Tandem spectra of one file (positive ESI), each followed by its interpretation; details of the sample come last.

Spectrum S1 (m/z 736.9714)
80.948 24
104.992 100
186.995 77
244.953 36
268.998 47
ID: Reads as salt cluster ion (C16H24O16ClNa10+). Confidence 0.80.

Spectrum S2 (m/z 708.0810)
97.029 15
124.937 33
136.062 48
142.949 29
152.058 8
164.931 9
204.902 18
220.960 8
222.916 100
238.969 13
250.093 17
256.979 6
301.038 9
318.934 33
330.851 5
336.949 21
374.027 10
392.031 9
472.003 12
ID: Fragments with one fitting formula: 136.062 C5H6N5+, 97.029 C5H5O2+. No formula scored well. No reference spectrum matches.

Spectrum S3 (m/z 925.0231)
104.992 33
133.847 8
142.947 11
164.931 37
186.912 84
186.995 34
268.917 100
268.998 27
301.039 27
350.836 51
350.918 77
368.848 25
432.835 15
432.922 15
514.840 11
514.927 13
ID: Reads as salt cluster ion (C22H33O22Na12+). This scan alone may not settle the call. Confidence 0.84.

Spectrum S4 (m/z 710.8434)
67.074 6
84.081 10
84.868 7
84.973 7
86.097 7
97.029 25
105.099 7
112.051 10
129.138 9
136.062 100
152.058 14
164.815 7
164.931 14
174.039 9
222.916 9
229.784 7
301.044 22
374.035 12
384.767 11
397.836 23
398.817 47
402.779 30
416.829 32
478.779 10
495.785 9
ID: Fragments with one fitting formula: 136.062 C5H6N5+, 129.138 C7H17N2+, 97.029 C5H5O2+, 86.097 C5H12N+, 84.081 C5H10N+. No formula scored well. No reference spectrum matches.

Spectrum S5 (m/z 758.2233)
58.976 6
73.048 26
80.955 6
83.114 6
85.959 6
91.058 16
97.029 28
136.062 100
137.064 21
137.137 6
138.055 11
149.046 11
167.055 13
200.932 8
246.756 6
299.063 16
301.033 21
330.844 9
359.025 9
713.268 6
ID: Reads as siloxane background ion. Confidence 0.95.

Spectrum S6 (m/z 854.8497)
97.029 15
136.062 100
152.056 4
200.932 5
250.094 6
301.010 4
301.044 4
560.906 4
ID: Fragments with one fitting formula: 136.062 C5H6N5+, 97.029 C5H5O2+. No formula scored well. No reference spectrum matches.

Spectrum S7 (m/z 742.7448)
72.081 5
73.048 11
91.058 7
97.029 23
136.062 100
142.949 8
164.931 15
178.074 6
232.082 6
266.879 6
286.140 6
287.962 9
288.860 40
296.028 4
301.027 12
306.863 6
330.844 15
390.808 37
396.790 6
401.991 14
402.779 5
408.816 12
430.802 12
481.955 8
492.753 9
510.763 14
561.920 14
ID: Fragments with one fitting formula: 136.062 C5H6N5+, 97.029 C5H5O2+. No formula scored well. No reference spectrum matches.

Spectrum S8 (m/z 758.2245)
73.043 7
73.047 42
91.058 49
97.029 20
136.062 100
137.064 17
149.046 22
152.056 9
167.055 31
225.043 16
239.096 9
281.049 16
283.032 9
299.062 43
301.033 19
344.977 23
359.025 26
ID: Fragments with one fitting formula: 136.062 C5H6N5+, 97.029 C5H5O2+. No formula scored well. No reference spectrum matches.

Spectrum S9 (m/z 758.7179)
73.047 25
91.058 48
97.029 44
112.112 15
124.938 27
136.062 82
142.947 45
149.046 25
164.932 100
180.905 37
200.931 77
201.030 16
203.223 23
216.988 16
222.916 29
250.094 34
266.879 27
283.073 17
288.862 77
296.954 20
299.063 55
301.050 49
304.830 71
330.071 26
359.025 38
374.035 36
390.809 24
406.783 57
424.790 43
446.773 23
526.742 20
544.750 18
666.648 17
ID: Fragments with one fitting formula: 112.112 C7H14N+, 97.029 C5H5O2+. No formula scored well. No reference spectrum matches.

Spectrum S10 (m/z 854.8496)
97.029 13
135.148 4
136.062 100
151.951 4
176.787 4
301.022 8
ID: Fragments with one fitting formula: 136.062 C5H6N5+, 97.029 C5H5O2+. No formula scored well. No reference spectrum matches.

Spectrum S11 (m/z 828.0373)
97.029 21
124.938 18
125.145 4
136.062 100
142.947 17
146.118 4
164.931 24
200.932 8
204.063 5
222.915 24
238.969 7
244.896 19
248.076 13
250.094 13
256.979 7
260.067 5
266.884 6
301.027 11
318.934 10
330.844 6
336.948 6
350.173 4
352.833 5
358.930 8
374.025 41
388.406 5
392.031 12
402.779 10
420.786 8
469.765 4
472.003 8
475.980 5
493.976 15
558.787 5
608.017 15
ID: Fragments with one fitting formula: 136.062 C5H6N5+, 97.029 C5H5O2+. No formula scored well. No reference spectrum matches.

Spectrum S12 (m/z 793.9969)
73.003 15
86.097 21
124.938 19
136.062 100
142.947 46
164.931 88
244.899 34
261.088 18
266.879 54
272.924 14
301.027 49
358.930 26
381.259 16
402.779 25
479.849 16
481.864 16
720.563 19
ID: Fragments with one fitting formula: 136.062 C5H6N5+, 86.097 C5H12N+. No formula scored well. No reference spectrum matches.

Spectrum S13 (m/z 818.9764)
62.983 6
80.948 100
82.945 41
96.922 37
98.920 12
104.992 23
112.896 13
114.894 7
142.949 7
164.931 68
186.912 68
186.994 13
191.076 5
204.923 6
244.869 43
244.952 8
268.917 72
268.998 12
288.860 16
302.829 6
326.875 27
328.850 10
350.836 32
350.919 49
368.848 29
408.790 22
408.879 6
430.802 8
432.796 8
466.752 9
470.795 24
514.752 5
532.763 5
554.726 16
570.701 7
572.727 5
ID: Reads as salt cluster ion (C18H27O18ClNa11+). This scan alone may not settle the call. Confidence 0.72.

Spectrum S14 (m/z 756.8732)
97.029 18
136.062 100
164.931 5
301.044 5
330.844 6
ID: Fragments with one fitting formula: 136.062 C5H6N5+, 97.029 C5H5O2+. No formula scored well. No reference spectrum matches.

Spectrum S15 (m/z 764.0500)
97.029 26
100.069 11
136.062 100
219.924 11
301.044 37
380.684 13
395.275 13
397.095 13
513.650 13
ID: Fragments with one fitting formula: 136.062 C5H6N5+, 97.029 C5H5O2+. No formula scored well. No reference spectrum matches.

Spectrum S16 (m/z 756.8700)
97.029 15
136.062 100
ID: Fragments with one fitting formula: 136.062 C5H6N5+, 97.029 C5H5O2+. No formula scored well. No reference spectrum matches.

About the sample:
Source given for the study: Rattus norvegicus
MS platform: Thermo Q Exactive HF-X Orbitrap
Preparation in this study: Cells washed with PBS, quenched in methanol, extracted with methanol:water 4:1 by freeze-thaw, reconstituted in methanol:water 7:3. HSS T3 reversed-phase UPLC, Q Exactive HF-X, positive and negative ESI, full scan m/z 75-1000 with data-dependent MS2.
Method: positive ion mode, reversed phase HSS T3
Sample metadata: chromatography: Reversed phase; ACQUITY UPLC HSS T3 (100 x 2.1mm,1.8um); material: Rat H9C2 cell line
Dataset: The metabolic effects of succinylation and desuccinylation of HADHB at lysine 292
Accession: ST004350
